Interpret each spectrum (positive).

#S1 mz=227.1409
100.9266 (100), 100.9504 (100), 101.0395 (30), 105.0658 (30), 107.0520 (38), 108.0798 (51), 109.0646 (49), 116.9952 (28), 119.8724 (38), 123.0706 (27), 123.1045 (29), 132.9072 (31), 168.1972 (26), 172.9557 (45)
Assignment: By mass alone: 109.0646 C7H9O+, 105.0658 C3H9N2O2+. RT = 38.2 min

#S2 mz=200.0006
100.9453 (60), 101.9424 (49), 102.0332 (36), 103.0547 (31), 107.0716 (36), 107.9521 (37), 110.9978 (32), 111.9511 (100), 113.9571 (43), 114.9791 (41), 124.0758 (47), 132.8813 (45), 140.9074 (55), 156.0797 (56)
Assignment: Unknown. RT = 39.0 min

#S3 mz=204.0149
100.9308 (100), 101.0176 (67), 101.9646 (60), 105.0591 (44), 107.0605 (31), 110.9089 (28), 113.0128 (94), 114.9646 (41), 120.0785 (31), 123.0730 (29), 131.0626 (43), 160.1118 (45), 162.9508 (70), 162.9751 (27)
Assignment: No confident match or formula. RT = 39.2 min

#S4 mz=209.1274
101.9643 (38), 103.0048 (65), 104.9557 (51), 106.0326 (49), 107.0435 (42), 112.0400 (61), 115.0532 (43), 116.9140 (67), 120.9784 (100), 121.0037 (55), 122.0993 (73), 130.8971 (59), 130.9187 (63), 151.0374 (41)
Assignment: Unassigned. RT = 39.8 min

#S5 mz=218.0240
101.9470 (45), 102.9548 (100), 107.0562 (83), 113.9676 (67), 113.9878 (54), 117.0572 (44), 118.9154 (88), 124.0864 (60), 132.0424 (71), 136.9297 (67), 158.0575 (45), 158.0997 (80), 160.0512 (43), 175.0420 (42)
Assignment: Unknown. RT = 39.2 min

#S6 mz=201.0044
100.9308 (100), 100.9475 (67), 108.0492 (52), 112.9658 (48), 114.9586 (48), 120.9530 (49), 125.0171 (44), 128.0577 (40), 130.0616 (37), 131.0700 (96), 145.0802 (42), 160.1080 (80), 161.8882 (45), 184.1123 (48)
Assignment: Unassigned. RT = 39.3 min

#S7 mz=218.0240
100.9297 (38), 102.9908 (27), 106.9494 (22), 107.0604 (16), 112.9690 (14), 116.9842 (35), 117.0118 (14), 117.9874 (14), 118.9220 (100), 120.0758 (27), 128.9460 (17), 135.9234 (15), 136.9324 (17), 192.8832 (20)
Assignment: Likely inorganic or metal-containing ion. RT = 38.6 min

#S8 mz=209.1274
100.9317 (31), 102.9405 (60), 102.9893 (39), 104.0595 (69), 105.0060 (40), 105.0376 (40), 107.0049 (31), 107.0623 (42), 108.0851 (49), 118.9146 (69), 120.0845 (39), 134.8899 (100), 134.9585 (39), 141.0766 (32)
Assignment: Unassigned. RT = 38.4 min

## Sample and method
Listed for the study as a whole: rat, mouse
Acquired on: 6530 QTOF/MS
Preparation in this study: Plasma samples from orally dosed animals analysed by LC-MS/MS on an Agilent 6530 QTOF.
Time: 4 h
Material: plasma
Data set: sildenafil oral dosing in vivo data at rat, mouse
